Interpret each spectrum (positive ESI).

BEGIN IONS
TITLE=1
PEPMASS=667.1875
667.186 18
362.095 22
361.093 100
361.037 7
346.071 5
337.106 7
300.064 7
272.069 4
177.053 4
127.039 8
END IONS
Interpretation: Tentatively COc1cc(-c2cc(=O)c3c(O)c(OC)c(O)c(OC)c3o2)ccc1OC1OC(COC(=O)CC(C)(O)CC(=O)O)C(O)C(O)C1O or a related isomer (C30H34O17, [M+H]+). Class: Flavonoids. It comes off at 214 s.
Ranked candidates for C30H34O17 [M+H]+: COc1cc(-c2cc(=O)c3c(O)c(OC)c(OC4OC(COC(=O)CC(C)(O)CC(=O)O)C(O)C(O)C4O)c(OC)c3o2)ccc1O (13%); COc1cc(-c2cc(=O)c3c(O)c(OC)c(O)c(OC)c3o2)ccc1OC1OC(COC(=O)CC(C)(O)CC(=O)O)C(O)C(O)C1O (9%); COc1cc(-c2cc(=O)c3c(O)c(OC)c(OC4OC(COC(=O)CC(C)(O)CC(=O)O)C(O)C(O)C4O)cc3o2)cc(OC)c1O (in silico) (7%); none of these (71%)
Assigned peaks: 127.039 = C6H7O3+; 337.106 = C20H17O5+; 361.093 = C18H17O8+; 667.186 = C30H35O17+ precursor

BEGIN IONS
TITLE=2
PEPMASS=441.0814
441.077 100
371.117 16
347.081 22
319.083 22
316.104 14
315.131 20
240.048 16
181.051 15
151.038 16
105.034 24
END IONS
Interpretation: Tentative composition C20H18NaO10+. This scan alone may not settle the call. It comes off at 219 s.

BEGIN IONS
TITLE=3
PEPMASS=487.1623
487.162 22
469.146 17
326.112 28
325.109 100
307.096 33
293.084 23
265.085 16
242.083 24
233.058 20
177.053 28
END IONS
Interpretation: Composition C25H27O10+; not identified further. This scan alone may not settle the call. It comes off at 212 s.
Assigned peaks: 265.085 = C17H13O3+; 293.084 = C18H13O4+; 307.096 = C19H15O4+; 325.109 = C19H17O5+; 487.162 = C25H27O10+ precursor

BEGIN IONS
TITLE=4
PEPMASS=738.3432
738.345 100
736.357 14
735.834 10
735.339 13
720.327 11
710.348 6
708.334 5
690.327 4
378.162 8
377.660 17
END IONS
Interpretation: Precursor loses CO to 710.348, CH2O to 708.334. No confident formula. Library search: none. It comes off at 216 s.

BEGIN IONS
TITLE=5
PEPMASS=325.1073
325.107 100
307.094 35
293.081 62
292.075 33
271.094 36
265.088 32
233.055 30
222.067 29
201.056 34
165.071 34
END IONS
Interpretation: C19H17O5+; most likely C19H16O5 as [M+H]+. No structure assigned. It comes off at 211 s.

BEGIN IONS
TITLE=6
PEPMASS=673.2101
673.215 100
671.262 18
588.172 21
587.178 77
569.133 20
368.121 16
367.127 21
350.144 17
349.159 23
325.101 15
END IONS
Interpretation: Tentative composition C33H37O15+. This scan alone may not settle the call. It comes off at 209 s.
Assigned peaks: 349.159 = C26H21O+; 367.127 = C14H23O11+; 569.133 = C28H25O13+; 587.178 = C29H31O13+ loss of C4H6O2; 673.215 = C33H37O15+ precursor

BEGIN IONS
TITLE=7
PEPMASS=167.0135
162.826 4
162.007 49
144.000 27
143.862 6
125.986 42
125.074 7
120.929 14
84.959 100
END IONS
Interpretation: Probably not a sample metabolite as such: manganese adduct ion, MnC6H10NO+. It comes off at 206 s.

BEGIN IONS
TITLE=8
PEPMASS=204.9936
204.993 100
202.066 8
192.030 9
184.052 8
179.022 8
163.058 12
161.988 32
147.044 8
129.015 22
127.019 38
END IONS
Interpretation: Likely NC(=O)Nc1ccc(Cl)c(Cl)c1 (C7H6Cl2N2O, [M+H]+). It comes off at 220 s.

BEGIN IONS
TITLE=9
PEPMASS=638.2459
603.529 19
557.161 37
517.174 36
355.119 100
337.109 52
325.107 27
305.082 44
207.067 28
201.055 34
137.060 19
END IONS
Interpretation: Likely COc1cc(C2Oc3c(OC)cc(C=CC(=O)OCC4OC(OC(C)(C)C(=O)O)C(O)C(O)C4O)cc3C2CO)ccc1O or a close isomer (C30H36O14, [M+NH4]+). Class: 2-arylbenzofuran flavonoids. It comes off at 212 s.
Ranked candidates for C30H36O14 [M+NH4]+: COc1cc(C2Oc3c(OC)cc(C=CC(=O)OCC4OC(OC(C)(C)C(=O)O)C(O)C(O)C4O)cc3C2CO)ccc1O (45%); none of these (55%)
Assigned peaks: 137.060 = C8H9O2+; 201.055 = C12H9O3+; 207.067 = C11H11O4+; 305.082 = C19H13O4+; 325.107 = C19H17O5+; 337.109 = C20H17O5+; 355.119 = C20H19O6+; 517.174 = C26H29O11+

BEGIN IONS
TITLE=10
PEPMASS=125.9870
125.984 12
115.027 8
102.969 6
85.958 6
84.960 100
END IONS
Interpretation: Likely inorganic or metal-containing ion. It comes off at 208 s.

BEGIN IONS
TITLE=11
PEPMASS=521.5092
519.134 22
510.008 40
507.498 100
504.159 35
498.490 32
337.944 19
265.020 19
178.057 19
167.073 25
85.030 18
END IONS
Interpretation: Small ions: 85.030 C4H5O2+. No confident formula. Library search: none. It comes off at 218 s.

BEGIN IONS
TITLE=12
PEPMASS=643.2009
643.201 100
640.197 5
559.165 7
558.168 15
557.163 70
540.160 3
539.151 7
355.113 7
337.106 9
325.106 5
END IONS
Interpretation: Tentatively COc1cc(C2Oc3c(OC)cc(C=CC(=O)OCC4OC(OC(C)(C)C(=O)O)C(O)C(O)C4O)cc3C2CO)ccc1O or a related isomer (C30H36O14, [M+Na]+). Class: 2-arylbenzofuran flavonoids. It comes off at 212 s.
Ranked candidates for C30H36O14 [M+Na]+: COc1cc(C2Oc3c(OC)cc(C=CC(=O)OCC4OC(OC(C)(C)C(=O)O)C(O)C(O)C4O)cc3C2CO)ccc1O (59%); none of these (41%)
Assigned peaks: 539.151 = C26H28NaO11+; 643.201 = C30H36NaO14+ precursor

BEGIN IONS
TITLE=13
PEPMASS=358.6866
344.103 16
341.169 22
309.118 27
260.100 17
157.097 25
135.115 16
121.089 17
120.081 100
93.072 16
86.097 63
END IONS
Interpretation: Small ions: 86.097 C5H12N+. Possible markers: 86.097 (leucine or isoleucine immonium). No confident formula. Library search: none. It comes off at 217 s.

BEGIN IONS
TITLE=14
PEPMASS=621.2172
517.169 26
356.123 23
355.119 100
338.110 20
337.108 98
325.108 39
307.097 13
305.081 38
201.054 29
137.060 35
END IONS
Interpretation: Tentatively COc1cc(C2Oc3c(OC)cc(C=CC(=O)OCC4OC(OC(C)(C)C(=O)O)C(O)C(O)C4O)cc3C2CO)ccc1O or a related isomer (C30H36O14, [M+H]+). Class: 2-arylbenzofuran flavonoids. It comes off at 211 s.
Ranked candidates for C30H36O14 [M+H]+: COc1cc(C2Oc3c(OC)cc(C=CC(=O)OCC4OC(OC(C)(C)C(=O)O)C(O)C(O)C4O)cc3C2CO)ccc1O (57%); none of these (43%)
Assigned peaks: 137.060 = C8H9O2+; 201.054 = C12H9O3+; 305.081 = C19H13O4+; 307.097 = C19H15O4+; 325.108 = C19H17O5+; 337.108 = C20H17O5+; 355.119 = C20H19O6+; 517.169 = C26H29O11+

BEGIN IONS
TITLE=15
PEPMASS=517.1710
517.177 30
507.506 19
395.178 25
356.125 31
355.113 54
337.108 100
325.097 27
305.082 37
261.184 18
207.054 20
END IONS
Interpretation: Composition C26H29O11+; not identified further. This scan alone may not settle the call. It comes off at 213 s.

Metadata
Species: Citrus sinensis
MS platform: maXis 4G
Preparation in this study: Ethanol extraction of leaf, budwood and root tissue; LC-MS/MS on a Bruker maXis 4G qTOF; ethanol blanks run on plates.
Extract: ethanol
Setting: orchard grove
Strain: Hamlin scion
Genotype: rootstock Swingle
Health: Sick
Disease rating: 5
Material: Budwood
Title: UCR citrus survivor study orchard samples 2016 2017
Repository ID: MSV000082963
